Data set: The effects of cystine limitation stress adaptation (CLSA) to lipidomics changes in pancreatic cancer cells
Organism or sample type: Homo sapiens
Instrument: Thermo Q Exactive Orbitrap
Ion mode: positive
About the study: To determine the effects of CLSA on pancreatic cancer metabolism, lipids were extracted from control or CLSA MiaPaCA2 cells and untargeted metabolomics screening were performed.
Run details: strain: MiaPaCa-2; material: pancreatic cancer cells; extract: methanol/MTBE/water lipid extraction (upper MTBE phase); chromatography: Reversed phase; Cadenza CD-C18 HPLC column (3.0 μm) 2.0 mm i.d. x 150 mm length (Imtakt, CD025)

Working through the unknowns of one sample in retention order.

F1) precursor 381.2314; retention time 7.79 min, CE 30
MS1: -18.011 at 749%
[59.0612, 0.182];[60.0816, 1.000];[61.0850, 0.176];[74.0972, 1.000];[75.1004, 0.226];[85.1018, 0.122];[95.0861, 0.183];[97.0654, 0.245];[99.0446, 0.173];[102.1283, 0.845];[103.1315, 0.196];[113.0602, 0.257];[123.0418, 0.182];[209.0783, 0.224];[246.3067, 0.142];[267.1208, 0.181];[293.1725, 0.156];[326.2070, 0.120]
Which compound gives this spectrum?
Small ions: 113.0602 C6H9O2+, 102.1283 C6H16N+, 99.0446 C5H7O2+, 97.0654 C6H9O+, 95.0861 C7H11+, 85.1018 C6H13+, 74.0972 C4H12N+, 60.0816 C3H10N+, 59.0612 C2H7N2+.

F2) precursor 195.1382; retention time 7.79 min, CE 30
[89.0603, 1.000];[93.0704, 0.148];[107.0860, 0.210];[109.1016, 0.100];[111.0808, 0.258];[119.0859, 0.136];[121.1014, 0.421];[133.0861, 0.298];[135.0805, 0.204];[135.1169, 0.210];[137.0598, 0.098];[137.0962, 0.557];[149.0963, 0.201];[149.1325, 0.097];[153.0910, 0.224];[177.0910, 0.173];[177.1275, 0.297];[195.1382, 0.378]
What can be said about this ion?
C12H19O2+; most likely C12H18O2 as [M+H]+. No structure assigned. Confidence 0.85. The spectrum may be mixed.
Peak formulas, by exact mass: 195.1382 = C12H19O2+ precursor | 177.1275 = C12H17O+ | 153.0910 = C9H13O2+ | 149.1325 = C11H17+ | 149.0963 = C10H13O+ | 137.0962 = C9H13O+ | 137.0598 = C8H9O2+ | 135.1169 = C10H15+ | 135.0805 = C9H11O+ | 121.1014 = C9H13+ | 119.0859 = C9H11+ | 111.0808 = C7H11O+ | 109.1016 = C8H13+ | 107.0860 = C8H11+ | 93.0704 = C7H9+

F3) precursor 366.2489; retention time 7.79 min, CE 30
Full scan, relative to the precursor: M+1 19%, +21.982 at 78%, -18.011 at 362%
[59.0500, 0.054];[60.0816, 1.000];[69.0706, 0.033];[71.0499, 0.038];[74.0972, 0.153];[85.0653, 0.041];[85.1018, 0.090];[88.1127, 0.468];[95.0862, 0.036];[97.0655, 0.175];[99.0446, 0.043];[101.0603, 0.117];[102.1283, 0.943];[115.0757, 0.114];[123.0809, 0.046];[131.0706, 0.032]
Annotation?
Tentative composition C17H36NO7+. Confidence 0.79.
Peak formulas, by exact mass: 123.0809 = C8H11O+ | 115.0757 = C6H11O2+ | 101.0603 = C5H9O2+ | 99.0446 = C5H7O2+ | 97.0655 = C6H9O+ | 85.1018 = C6H13+ | 85.0653 = C5H9O+ | 59.0500 = C3H7O+

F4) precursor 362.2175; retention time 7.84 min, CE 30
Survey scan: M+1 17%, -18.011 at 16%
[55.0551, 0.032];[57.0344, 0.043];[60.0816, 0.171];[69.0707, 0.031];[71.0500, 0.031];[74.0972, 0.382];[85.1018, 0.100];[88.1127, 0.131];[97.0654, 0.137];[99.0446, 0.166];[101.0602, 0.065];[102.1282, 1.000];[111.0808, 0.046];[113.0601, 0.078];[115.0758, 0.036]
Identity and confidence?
Tentative composition C17H32NO7+. Confidence 0.88.
Peak formulas, by exact mass: 113.0601 = C6H9O2+ | 111.0808 = C7H11O+ | 101.0602 = C5H9O2+ | 99.0446 = C5H7O2+ | 97.0654 = C6H9O+ | 85.1018 = C6H13+ | 57.0344 = C3H5O+

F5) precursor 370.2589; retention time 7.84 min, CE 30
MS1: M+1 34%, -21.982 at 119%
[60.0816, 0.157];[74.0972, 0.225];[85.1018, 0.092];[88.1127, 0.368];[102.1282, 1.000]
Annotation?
Tentative composition C20H36NO5+. Confidence 0.73.
Peak formulas, by exact mass: 102.1282 = C6H16N+ | 88.1127 = C5H14N+ | 85.1018 = C6H13+ | 74.0972 = C4H12N+ | 60.0816 = C3H10N+

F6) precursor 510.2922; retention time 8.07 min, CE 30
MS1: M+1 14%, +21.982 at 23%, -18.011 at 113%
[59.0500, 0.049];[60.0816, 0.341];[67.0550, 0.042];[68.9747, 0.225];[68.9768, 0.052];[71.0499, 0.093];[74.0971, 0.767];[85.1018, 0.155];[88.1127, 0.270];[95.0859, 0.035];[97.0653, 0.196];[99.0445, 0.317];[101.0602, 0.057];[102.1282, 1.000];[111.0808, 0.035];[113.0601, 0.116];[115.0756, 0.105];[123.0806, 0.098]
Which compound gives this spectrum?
Candidate ion formulas, none certain: C23H44NO11+, score 0.74. Assuming C23H44NO11+: fragment formulas: 123.0806 C8H11O+, 115.0756 C6H11O2+, 113.0601 C6H9O2+, 101.0602 C5H9O2+, 99.0445 C5H7O2+, 97.0653 C6H9O+, 85.1018 C6H13+, 71.0499 C4H7O+, 67.0550 C5H7+, 59.0500 C3H7O+.

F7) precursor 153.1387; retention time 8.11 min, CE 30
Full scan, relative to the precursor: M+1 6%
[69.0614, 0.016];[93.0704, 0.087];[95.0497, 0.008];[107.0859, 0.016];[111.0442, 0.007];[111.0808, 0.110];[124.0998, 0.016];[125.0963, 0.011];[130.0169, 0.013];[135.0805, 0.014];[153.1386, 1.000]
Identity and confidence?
Tentative composition C9H17N2+.

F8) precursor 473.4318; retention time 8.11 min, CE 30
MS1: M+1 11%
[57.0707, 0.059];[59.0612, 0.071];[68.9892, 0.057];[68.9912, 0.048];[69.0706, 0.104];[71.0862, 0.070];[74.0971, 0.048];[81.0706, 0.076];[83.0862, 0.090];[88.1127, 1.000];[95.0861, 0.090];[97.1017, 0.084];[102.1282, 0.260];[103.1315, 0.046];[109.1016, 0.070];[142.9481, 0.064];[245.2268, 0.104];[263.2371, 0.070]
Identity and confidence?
Candidate ion formulas, none certain: C27H57N2O4+, score 0.73. Assuming C27H57N2O4+: assigned ions: 245.2268 C18H29+, 109.1016 C8H13+, 102.1282 C6H16N+, 97.1017 C7H13+, 95.0861 C7H11+, 88.1127 C5H14N+, 83.0862 C6H11+, 81.0706 C6H9+, 74.0971 C4H12N+, 71.0862 C5H11+, 69.0706 C5H9+, 59.0612 C2H7N2+, 57.0707 C4H9+.

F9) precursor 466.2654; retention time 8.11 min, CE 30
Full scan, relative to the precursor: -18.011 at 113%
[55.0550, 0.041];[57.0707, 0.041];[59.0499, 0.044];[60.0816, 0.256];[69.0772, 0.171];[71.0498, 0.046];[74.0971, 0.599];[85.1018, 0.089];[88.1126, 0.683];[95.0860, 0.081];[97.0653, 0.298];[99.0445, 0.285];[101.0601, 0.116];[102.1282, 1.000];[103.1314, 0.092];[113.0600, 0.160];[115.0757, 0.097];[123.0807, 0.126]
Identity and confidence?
Candidate ion formulas, none certain: C21H40NO10+, score 0.78. Assuming C21H40NO10+: fragment formulas: 123.0807 C8H11O+, 115.0757 C6H11O2+, 113.0600 C6H9O2+, 101.0601 C5H9O2+, 99.0445 C5H7O2+, 97.0653 C6H9O+, 95.0860 C7H11+, 85.1018 C6H13+, 71.0498 C4H7O+, 59.0499 C3H7O+, 57.0707 C4H9+, 55.0550 C4H7+.

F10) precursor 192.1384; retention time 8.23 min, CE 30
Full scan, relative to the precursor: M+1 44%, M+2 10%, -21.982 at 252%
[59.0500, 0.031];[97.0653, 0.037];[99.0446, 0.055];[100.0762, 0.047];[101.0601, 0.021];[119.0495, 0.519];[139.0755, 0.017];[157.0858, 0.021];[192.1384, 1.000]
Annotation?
Small ions: 100.0762 C5H10NO+, 97.0653 C6H9O+.

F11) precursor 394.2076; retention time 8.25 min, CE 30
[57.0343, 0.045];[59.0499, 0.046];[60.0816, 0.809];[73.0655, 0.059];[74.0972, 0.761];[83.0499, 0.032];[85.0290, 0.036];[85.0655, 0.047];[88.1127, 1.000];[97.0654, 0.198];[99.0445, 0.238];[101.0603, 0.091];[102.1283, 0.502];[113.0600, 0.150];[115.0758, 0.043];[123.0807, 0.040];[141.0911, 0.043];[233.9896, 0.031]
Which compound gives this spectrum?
Candidate ion formulas, none certain: C17H32NO9+, score 0.80. Assuming C17H32NO9+: main product ions: 141.0911 C8H13O2+, 123.0807 C8H11O+, 115.0758 C6H11O2+, 113.0600 C6H9O2+, 101.0603 C5H9O2+, 99.0445 C5H7O2+, 97.0654 C6H9O+, 85.0655 C5H9O+, 73.0655 C4H9O+, 59.0499 C3H7O+, 57.0343 C3H5O+. The spectrum may be mixed.

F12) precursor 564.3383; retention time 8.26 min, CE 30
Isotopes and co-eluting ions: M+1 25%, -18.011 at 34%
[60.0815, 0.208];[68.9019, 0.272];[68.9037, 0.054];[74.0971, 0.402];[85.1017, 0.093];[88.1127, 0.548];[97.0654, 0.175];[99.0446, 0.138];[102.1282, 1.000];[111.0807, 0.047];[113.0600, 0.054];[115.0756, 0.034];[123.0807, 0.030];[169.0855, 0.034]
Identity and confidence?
Candidate ion formulas, none certain: C27H50NO11+, score 0.73. Assuming C27H50NO11+: fragments: 113.0600 C6H9O2+, 111.0807 C7H11O+, 99.0446 C5H7O2+, 97.0654 C6H9O+, 85.1017 C6H13+.

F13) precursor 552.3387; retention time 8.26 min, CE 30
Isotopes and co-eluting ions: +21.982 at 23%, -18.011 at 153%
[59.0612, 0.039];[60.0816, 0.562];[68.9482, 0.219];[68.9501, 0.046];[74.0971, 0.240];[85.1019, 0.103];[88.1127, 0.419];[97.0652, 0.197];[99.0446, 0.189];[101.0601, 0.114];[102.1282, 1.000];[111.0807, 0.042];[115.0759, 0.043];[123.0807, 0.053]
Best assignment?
Candidate ion formulas, none certain: C26H50NO11+, score 0.64. Assuming C26H50NO11+: fragments: 123.0807 C8H11O+, 115.0759 C6H11O2+, 111.0807 C7H11O+, 101.0601 C5H9O2+, 99.0446 C5H7O2+, 97.0652 C6H9O+, 85.1019 C6H13+.

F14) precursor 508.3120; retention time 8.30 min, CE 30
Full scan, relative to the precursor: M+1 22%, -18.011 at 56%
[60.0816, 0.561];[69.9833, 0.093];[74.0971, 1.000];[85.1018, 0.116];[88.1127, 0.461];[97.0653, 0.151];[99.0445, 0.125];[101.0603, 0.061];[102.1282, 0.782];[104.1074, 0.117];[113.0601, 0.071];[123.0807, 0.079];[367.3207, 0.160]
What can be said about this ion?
Candidate ion formulas, none certain: C24H46NO10+, score 0.87. Assuming C24H46NO10+: fragment formulas: 367.3207 C23H43O3+, 123.0807 C8H11O+, 113.0601 C6H9O2+, 101.0603 C5H9O2+, 99.0445 C5H7O2+, 97.0653 C6H9O+, 85.1018 C6H13+.

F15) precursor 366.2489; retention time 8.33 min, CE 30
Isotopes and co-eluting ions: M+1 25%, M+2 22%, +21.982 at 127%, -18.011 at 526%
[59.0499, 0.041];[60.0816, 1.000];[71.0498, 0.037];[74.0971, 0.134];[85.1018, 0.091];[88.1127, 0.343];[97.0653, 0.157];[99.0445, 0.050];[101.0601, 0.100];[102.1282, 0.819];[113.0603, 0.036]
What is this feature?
Tentative composition C17H36NO7+. Confidence 0.79.
Peak formulas, by exact mass: 101.0601 = C5H9O2+ | 99.0445 = C5H7O2+ | 97.0653 = C6H9O+ | 85.1018 = C6H13+ | 59.0499 = C3H7O+

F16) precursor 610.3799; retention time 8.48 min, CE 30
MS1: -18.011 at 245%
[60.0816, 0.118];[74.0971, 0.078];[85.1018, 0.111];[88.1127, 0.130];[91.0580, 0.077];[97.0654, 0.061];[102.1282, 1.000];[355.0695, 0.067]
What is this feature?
Small ions: 102.1282 C6H16N+, 97.0654 C6H9O+, 88.1127 C5H14N+, 85.1018 C6H13+, 74.0971 C4H12N+, 60.0816 C3H10N+. Candidate ion formulas, none certain: C33H56NO7S+, score 0.09.

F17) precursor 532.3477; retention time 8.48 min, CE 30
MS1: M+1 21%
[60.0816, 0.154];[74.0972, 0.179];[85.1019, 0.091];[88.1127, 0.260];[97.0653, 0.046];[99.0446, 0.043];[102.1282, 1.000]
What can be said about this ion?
Candidate ion formulas, none certain: C27H50NO9+, score 0.89. Assuming C27H50NO9+: main product ions: 99.0446 C5H7O2+, 97.0653 C6H9O+, 85.1019 C6H13+.

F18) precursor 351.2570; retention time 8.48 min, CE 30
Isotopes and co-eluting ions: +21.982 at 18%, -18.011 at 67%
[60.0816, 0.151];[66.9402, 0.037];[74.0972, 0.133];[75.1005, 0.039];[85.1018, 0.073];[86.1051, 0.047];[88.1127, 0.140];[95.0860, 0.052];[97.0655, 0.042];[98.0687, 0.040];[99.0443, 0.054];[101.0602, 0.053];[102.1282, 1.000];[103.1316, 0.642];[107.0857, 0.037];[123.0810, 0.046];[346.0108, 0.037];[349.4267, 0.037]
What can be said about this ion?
Tentative composition C17H36NO6+. What was isolated is the M+1 isotope of that ion. Confidence 0.72.

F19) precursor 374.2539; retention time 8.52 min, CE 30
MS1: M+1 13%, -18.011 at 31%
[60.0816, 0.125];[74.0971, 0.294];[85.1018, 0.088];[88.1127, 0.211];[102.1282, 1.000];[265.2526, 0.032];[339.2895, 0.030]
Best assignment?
Tentative composition C19H36NO6+. Confidence 0.62.
Peak formulas, by exact mass: 102.1282 = C6H16N+ | 88.1127 = C5H14N+ | 85.1018 = C6H13+ | 74.0971 = C4H12N+ | 60.0816 = C3H10N+

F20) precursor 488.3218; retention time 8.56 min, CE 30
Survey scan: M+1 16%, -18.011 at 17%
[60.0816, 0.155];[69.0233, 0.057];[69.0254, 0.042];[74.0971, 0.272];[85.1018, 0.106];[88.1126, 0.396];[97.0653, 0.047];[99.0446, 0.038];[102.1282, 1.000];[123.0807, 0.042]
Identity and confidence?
Candidate ion formulas, none certain: C25H46NO8+, score 0.88. Assuming C25H46NO8+: fragment formulas: 123.0807 C8H11O+, 97.0653 C6H9O+, 85.1018 C6H13+.

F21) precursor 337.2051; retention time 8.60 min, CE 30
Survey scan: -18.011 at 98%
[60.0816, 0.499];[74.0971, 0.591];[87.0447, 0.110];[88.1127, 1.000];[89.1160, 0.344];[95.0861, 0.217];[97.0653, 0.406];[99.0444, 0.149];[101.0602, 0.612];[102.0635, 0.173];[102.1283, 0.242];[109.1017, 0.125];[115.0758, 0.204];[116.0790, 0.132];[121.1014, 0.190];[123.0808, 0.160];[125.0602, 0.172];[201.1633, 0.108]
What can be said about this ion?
Small ions: 125.0602 C7H9O2+, 123.0808 C8H11O+, 121.1014 C9H13+, 115.0758 C6H11O2+, 109.1017 C8H13+, 102.1283 C6H16N+, 101.0602 C5H9O2+, 99.0444 C5H7O2+, 97.0653 C6H9O+, 95.0861 C7H11+, 88.1127 C5H14N+, 87.0447 C4H7O2+, 74.0971 C4H12N+, 60.0816 C3H10N+.

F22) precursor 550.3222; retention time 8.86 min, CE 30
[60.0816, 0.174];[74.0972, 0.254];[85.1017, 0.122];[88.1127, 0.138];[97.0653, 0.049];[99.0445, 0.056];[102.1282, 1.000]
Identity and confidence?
Candidate ion formulas, none certain: C26H48NO11+, score 0.75. Assuming C26H48NO11+: fragments: 99.0445 C5H7O2+, 97.0653 C6H9O+, 85.1017 C6H13+. The spectrum may be mixed.

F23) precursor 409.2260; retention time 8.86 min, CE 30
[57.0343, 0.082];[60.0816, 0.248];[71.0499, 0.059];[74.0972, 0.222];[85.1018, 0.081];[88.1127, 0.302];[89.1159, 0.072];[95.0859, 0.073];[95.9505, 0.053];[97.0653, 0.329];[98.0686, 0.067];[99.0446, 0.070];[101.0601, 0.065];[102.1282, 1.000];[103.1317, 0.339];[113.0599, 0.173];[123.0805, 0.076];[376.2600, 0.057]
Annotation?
Tentative composition C18H34NO9+. What was isolated is the M+1 isotope of that ion. Confidence 0.66. The spectrum may be mixed.

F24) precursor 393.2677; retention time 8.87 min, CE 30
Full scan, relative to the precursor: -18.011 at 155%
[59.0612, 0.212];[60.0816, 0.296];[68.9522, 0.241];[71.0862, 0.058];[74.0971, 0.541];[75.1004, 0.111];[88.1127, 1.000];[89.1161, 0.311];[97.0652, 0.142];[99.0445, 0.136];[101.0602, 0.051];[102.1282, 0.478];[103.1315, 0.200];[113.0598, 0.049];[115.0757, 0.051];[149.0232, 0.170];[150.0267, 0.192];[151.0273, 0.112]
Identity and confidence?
Small ions: 115.0757 C6H11O2+, 102.1282 C6H16N+, 101.0602 C5H9O2+, 99.0445 C5H7O2+, 97.0652 C6H9O+, 88.1127 C5H14N+, 74.0971 C4H12N+, 71.0862 C5H11+, 60.0816 C3H10N+, 59.0612 C2H7N2+.

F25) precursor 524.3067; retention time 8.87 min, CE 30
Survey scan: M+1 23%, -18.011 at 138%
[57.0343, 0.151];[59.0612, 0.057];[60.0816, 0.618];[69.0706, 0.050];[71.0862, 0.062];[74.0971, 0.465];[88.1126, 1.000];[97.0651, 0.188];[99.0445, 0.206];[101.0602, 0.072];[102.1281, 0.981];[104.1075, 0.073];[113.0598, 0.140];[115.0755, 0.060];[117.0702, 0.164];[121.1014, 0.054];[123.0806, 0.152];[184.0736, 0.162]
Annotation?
Candidate ion formulas, none certain: C24H46NO11+, score 0.88. Assuming C24H46NO11+: peaks explained: 123.0806 C8H11O+, 121.1014 C9H13+, 117.0702 C9H9+, 115.0755 C6H11O2+, 113.0598 C6H9O2+, 101.0602 C5H9O2+, 99.0445 C5H7O2+, 97.0651 C6H9O+, 71.0862 C5H11+, 69.0706 C5H9+, 57.0343 C3H5O+.
